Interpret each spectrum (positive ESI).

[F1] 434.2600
strong (>30%): 81.070 [C6H9+] 95.086 [C7H11+] 141.091 [C8H13O2+] 159.102 [C8H15O3+]
medium (5-30%): 67.055 [C5H7+] 93.070 [C7H9+] 107.086 [C8H11+] 121.101 [C9H13+] 123.081 [C8H11O+] 137.133 [C10H17+] 160.105 181.050 [C9H9O4+] 277.216 [C18H29O2+] 416.247 [C21H38NO5S+ loss of H2O]
What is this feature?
Best ion formula, uncertain: C21H40NO6S+. Eluted at 2.6 min.

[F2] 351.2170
strong (>30%): 99.044 [C5H7O2+] 153.091 [C9H13O2+] 351.215 [precursor]
medium (5-30%): 95.086 [C7H11+] 107.086 [C8H11+] 109.065 [C7H9O+] 125.096 [C8H13O+] 149.060 [C9H9O2+] 149.096 [C10H13O+] 157.101 [C12H13+] 183.102 [C10H15O3+] 193.122 [C12H17O2+] 211.132 [C12H19O3+] 245.117
Identity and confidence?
The ion is C20H31O5+. A better scan would help confirm this. Eluted at 2.6 min.

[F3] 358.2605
strong (>30%): 81.070 [C6H9+] 85.029 [C4H5O2+] 93.070 [C7H9+] 95.086 [C7H11+] 99.044 [C5H7O2+] 101.060 [C5H9O2+] 107.086 [C8H11+] 109.065 [C7H9O+] 125.096 [C8H13O+] 135.081 [C9H11O+] 237.148 299.139 323.186 358.259 [precursor]
Best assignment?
C19H36NO5+; most likely C19H32O5 as [M+NH4]+. No structure assigned. A better scan would help confirm this. Eluted at 2.7 min.

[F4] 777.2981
strong (>30%): 299.139 [C17H19N2O3+]
medium (5-30%): 241.133 [C15H17N2O+] 243.113 [C14H15N2O2+] 285.123 [C16H17N2O3+] 300.142 303.133 [C16H19N2O4+] 475.171 476.178 [C20H30NO12+]
weak (<5%): 89.060 271.144 [C16H19N2O2+] 301.156 457.160
Identity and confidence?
C39H45N4O13+; most likely C39H44N4O13 as [M+H]+. No structure assigned. Class: Tetrapyrroles and derivatives. Eluted at 2.7 min.

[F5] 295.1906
strong (>30%): 209.117 [C12H17O3+ loss of C5H10O]
medium (5-30%): 69.034 [C4H5O+] 71.049 [C4H7O+] 93.070 [C7H9+] 95.086 [C7H11+] 121.101 [C9H13+] 125.060 [C7H9O2+] 127.112 [C8H15O+] 155.107 [C9H15O2+] 163.112 [C11H15O+] 181.122 [C11H17O2+] 191.107 [C12H15O2+] 210.121 295.190 [precursor]
Best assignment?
C17H27O4+; most likely C17H26O4 as [M+H]+. No structure assigned. Eluted at 2.8 min.

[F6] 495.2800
strong (>30%): 126.022 209.133 [C16H17+]
medium (5-30%): 81.070 [C6H9+] 85.065 [C5H9O+] 95.086 [C7H11+] 109.101 [C8H13+] 119.086 [C9H11+] 125.096 [C8H13O+] 133.101 [C10H13+] 145.101 [C11H13+] 159.117 [C12H15+] 210.136 333.222 [C24H29O+] 371.258 [C24H35O3+]
Best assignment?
C27H43O6S+; most likely C27H42O6S as [M+H]+. No structure assigned. A better scan would help confirm this. Eluted at 2.8 min.

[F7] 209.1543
strong (>30%): 71.050 [C4H7O+] 84.960 93.070 [C7H9+] 107.086 [C8H11+] 121.065 [C8H9O+ loss of C5H12O] 121.101 [C9H13+ loss of C4H8O2] 123.117 [C9H15+ loss of C4H6O2] 133.101 [C10H13+ loss of C3H8O2] 139.112 [C9H15O+ loss of C4H6O] 143.997 149.060 151.112 [C10H15O+ loss of C3H6O] 191.143 [C13H19O+ loss of H2O] 209.154 [precursor]
Identity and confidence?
C13H21O2+; most likely C13H20O2 as [M+H]+. No structure assigned. Eluted at 2.8 min.

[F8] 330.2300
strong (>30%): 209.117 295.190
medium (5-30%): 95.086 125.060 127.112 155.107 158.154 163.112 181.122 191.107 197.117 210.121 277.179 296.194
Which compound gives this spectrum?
C17H32NO5+; most likely C17H28O5 as [M+NH4]+. No structure assigned. Some main peaks are unassigned, so the spectrum may be mixed. Eluted at 2.8 min.

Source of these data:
Organism or sample type: Homo sapiens
Instrument: Q Exactive
Sample metadata: extract: ethanol-water (9:1); time: day 4; method: C18 reverse phase, positive ESI, Q Exactive; material: feces
Accession: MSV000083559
